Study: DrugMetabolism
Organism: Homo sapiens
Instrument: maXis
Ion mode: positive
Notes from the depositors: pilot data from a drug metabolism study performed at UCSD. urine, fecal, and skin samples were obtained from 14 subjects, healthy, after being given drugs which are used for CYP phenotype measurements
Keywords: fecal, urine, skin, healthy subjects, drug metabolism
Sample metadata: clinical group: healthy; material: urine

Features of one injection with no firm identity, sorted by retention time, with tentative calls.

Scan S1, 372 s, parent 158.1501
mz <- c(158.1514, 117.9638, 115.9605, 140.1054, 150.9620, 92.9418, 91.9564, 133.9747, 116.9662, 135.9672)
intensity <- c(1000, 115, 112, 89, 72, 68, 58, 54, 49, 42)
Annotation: Likely inorganic or metal-containing ion. A better scan would help confirm this. Confidence 0.77.

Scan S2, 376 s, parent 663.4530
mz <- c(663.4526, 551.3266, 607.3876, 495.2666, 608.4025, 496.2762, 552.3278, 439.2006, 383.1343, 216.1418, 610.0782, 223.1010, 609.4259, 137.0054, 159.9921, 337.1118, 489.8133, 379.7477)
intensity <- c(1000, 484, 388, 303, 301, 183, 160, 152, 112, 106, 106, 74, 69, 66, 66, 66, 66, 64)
label <- c("C42H64O4P+ (precursor)", "C34H48O4P+", "C38H56O4P+ (C4H8 lost)", "C30H40O4P+", NA, NA, NA, "C26H32O4P+", NA, NA, NA, NA, NA, NA, NA, NA, NA, NA)
Annotation: [M+H]+ of C42H63O4P; best candidate, uncertain: Tris(2,4-di-tert-butylphenyl)phosphate, CC(C)(C)c1ccc(OP(=O)(Oc2ccc(C(C)(C)C)cc2C(C)(C)C)Oc2ccc(C(C)(C)C)cc2C(C)(C)C)c(C(C)(C)C)c1. Confidence 0.51.
Candidates for C42H63O4P [M+H]+, with the chance of each: Tris(2,4-di-tert-butylphenyl)phosphate, CC(C)(C)c1ccc(OP(=O)(Oc2ccc(C(C)(C)C)cc2C(C)(C)C)Oc2ccc(C(C)(C)C)cc2C(C)(C)C)c(C(C)(C)C)c1 (51%); tris(2,6-ditert-butylphenyl) phosphate, CC(C)(C)c1cccc(C(C)(C)C)c1OP(=O)(Oc1c(C(C)(C)C)cccc1C(C)(C)C)Oc1c(C(C)(C)C)cccc1C(C)(C)C (5%); tris(2,5-ditert-butylphenyl) phosphate, CC(C)(C)c1ccc(C(C)(C)C)c(OP(=O)(Oc2cc(C(C)(C)C)ccc2C(C)(C)C)Oc2cc(C(C)(C)C)ccc2C(C)(C)C)c1 (3%); something else (41%)

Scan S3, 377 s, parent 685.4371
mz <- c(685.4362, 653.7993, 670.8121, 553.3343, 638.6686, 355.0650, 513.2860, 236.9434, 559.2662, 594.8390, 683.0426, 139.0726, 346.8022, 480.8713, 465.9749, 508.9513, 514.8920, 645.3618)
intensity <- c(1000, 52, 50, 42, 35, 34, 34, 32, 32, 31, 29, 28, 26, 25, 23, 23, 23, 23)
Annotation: Composition C42H63NaO4P+; not identified further. This ion alone may not settle the call.

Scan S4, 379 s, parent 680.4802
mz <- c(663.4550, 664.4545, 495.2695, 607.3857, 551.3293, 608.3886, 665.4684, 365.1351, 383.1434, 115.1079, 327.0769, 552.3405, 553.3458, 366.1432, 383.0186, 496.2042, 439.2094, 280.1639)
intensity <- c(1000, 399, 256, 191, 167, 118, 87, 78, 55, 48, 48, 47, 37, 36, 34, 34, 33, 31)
label <- c("C42H64O4P+ (NH3 lost)", NA, NA, "C38H56O4P+ (C4H11N lost)", "C34H48O4P+", "C37H55NO4P+ (C5H12 lost)", NA, NA, NA, NA, NA, NA, NA, NA, NA, NA, NA, NA)
Annotation: [M+NH4]+ of C42H63O4P; best candidate, uncertain: Tris(2,4-di-tert-butylphenyl)phosphate, CC(C)(C)c1ccc(OP(=O)(Oc2ccc(C(C)(C)C)cc2C(C)(C)C)Oc2ccc(C(C)(C)C)cc2C(C)(C)C)c(C(C)(C)C)c1. Confidence 0.62.
Candidates for C42H63O4P [M+NH4]+, with the chance of each: Tris(2,4-di-tert-butylphenyl)phosphate, CC(C)(C)c1ccc(OP(=O)(Oc2ccc(C(C)(C)C)cc2C(C)(C)C)Oc2ccc(C(C)(C)C)cc2C(C)(C)C)c(C(C)(C)C)c1 (62%); something else (38%)

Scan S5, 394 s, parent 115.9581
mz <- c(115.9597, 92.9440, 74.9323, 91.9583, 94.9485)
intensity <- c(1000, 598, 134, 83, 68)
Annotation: Likely inorganic or metal-containing ion. Confidence 0.80.

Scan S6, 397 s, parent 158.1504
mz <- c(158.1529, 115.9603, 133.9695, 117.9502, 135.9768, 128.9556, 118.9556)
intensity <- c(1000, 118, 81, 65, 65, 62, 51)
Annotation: Likely inorganic or metal-containing ion. A better scan would help confirm this. Confidence 0.74.

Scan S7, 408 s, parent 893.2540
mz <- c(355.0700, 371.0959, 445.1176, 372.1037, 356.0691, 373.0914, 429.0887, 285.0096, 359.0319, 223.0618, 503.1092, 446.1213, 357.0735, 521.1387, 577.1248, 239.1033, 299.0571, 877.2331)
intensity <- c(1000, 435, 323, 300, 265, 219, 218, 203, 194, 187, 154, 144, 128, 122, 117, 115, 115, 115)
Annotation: Likely siloxane background ion. A better scan would help confirm this. Confidence 0.93.

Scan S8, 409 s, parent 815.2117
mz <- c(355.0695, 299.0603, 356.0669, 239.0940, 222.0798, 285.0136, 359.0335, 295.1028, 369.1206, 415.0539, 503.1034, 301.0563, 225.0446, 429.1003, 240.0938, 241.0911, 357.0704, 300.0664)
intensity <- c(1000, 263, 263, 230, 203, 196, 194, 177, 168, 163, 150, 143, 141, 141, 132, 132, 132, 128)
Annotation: Likely siloxane background ion. A better scan would help confirm this. Confidence 0.93.

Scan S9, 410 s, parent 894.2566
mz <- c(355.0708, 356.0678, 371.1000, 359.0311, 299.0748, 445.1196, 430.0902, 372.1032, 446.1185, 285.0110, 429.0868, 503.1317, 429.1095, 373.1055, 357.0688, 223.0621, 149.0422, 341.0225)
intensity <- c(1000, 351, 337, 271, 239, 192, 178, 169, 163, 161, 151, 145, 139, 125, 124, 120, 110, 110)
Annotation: Likely siloxane background ion. A better scan would help confirm this. Confidence 0.93.

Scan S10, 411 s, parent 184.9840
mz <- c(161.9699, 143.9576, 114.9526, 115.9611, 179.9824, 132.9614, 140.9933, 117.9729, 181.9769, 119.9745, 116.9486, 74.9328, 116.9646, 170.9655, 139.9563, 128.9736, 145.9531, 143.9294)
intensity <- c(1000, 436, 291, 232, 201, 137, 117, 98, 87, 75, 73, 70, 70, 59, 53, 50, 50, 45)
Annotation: Likely inorganic or metal-containing ion. Confidence 0.80.

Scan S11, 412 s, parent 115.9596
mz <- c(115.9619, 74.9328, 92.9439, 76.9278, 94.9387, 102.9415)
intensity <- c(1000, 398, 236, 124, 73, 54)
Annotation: Likely inorganic or metal-containing ion. Confidence 0.80.

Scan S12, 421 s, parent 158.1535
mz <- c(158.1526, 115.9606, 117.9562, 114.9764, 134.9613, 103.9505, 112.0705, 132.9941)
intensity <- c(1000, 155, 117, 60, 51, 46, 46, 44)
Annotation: Likely inorganic or metal-containing ion. A better scan would help confirm this. Confidence 0.54.

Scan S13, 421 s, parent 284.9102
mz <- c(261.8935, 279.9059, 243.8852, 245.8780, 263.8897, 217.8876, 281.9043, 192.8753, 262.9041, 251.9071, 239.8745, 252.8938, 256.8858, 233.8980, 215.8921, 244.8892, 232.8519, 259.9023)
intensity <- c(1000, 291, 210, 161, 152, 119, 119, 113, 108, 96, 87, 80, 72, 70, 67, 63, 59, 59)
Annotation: Likely inorganic or metal-containing ion. A better scan would help confirm this. Confidence 0.73.

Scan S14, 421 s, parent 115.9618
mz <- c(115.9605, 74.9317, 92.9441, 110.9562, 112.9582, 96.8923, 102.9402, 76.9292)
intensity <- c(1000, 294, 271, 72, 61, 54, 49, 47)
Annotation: Likely inorganic or metal-containing ion. Confidence 0.80.

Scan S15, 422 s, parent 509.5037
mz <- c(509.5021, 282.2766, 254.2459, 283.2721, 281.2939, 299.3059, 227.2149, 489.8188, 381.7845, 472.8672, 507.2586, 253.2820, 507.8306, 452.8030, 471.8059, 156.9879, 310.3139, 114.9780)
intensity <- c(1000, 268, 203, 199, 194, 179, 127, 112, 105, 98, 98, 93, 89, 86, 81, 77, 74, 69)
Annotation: Composition C32H65N2O2+; not identified further. A better scan would help confirm this.

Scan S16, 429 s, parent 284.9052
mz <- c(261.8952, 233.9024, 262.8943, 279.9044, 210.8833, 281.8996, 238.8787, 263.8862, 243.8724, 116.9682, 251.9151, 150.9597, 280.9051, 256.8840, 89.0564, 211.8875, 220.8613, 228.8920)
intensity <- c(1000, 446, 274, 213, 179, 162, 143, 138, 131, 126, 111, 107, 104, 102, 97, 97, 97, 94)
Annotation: Likely inorganic or metal-containing ion. Confidence 0.80.

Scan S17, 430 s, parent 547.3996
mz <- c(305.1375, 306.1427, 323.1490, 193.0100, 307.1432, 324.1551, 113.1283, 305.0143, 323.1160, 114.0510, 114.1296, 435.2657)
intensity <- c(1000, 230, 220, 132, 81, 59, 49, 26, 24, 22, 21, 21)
label <- c("C17H21O5+", NA, "C17H23O6+", NA, NA, NA, NA, NA, NA, NA, NA, NA)
Annotation: [M+H]+ of C33H54O6; a weak lead is Tris(2-ethylhexyl)trimellitate, CCCCC(CC)COC(=O)c1ccc(C(=O)OCC(CC)CCCC)c(C(=O)OCC(CC)CCCC)c1 or something close to it. Class: Benzene and substituted derivatives. Confidence 0.50.
Candidates for C33H54O6 [M+H]+, with the chance of each: Tris(2-ethylhexyl)trimellitate, CCCCC(CC)COC(=O)c1ccc(C(=O)OCC(CC)CCCC)c(C(=O)OCC(CC)CCCC)c1 (50%); trioctyl benzene-1,2,4-tricarboxylate, CCCCCCCCOC(=O)c1ccc(C(=O)OCCCCCCCC)c(C(=O)OCCCCCCCC)c1 (14%); tris(6-methylheptyl) benzene-1,2,4-tricarboxylate, CC(C)CCCCCOC(=O)c1ccc(C(=O)OCCCCCC(C)C)c(C(=O)OCCCCCC(C)C)c1 (9%); trioctan-2-yl benzene-1,2,4-tricarboxylate, CCCCCCC(C)OC(=O)c1ccc(C(=O)OC(C)CCCCCC)c(C(=O)OC(C)CCCCCC)c1 (4%); something else (23%)

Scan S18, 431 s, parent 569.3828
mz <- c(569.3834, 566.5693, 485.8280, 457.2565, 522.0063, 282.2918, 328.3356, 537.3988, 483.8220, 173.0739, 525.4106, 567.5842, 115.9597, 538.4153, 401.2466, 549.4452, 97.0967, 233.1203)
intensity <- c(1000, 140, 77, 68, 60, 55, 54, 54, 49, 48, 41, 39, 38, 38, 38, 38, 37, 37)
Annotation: Composition C33H54NaO6+; not identified further. This ion alone may not settle the call.

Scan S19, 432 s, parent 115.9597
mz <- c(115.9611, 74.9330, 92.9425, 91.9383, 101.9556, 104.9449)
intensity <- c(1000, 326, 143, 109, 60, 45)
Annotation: Likely inorganic or metal-containing ion. A better scan would help confirm this. Confidence 0.76.

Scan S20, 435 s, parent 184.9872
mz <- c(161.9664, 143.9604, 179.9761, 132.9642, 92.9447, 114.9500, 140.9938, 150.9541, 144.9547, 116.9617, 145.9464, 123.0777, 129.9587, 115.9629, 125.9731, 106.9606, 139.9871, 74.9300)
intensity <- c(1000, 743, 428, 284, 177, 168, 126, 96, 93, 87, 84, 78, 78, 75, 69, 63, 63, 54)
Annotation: Likely inorganic or metal-containing ion. A better scan would help confirm this. Confidence 0.72.

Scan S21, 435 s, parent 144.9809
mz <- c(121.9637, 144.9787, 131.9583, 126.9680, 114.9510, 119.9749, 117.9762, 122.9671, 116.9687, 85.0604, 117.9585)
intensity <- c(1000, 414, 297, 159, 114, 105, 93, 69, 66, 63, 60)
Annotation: Likely inorganic or metal-containing ion. A better scan would help confirm this. Confidence 0.76.

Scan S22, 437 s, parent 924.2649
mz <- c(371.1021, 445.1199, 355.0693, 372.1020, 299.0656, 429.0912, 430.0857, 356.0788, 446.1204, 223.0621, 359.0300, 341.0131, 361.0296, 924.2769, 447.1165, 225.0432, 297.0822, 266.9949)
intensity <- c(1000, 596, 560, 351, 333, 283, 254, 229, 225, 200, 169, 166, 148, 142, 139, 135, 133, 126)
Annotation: Likely siloxane background ion. A better scan would help confirm this. Confidence 0.93.

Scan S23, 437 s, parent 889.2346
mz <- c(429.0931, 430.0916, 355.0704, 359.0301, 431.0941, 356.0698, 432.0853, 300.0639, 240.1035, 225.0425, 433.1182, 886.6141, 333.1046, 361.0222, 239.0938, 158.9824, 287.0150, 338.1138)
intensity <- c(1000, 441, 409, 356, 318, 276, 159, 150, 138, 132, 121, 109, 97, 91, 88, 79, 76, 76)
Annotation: Likely siloxane background ion. A better scan would help confirm this. Confidence 0.93.

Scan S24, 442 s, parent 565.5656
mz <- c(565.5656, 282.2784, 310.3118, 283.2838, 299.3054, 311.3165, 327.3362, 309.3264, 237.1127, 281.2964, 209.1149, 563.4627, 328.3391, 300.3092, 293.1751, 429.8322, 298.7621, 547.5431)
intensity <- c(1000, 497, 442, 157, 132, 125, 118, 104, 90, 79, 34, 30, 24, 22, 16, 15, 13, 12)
label <- c("C36H73N2O2+ (precursor)", "C18H36NO+", "C20H40NO+", NA, "C18H39N2O+", NA, "C20H43N2O+", "C20H41N2+", NA, "C18H37N2+", NA, NA, NA, NA, NA, NA, NA, NA)
Annotation: [M+H]+ of C36H72N2O2; probably N-[2-(hexadecanoylamino)ethyl]octadecanamide, CCCCCCCCCCCCCCCCCC(=O)NCCNC(=O)CCCCCCCCCCCCCCC or a near isomer. Confidence 0.72.
Candidates for C36H72N2O2 [M+H]+, with the chance of each: N-[2-(hexadecanoylamino)ethyl]octadecanamide, CCCCCCCCCCCCCCCCCC(=O)NCCNC(=O)CCCCCCCCCCCCCCC (72%); something else (28%)

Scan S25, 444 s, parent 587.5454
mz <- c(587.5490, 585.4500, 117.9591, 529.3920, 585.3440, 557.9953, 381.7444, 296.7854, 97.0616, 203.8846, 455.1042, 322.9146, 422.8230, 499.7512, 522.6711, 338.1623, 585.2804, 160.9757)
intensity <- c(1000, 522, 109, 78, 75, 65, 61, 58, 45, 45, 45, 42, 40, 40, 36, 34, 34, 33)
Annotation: Composition C36H72N2NaO2+; not identified further. This ion alone may not settle the call.
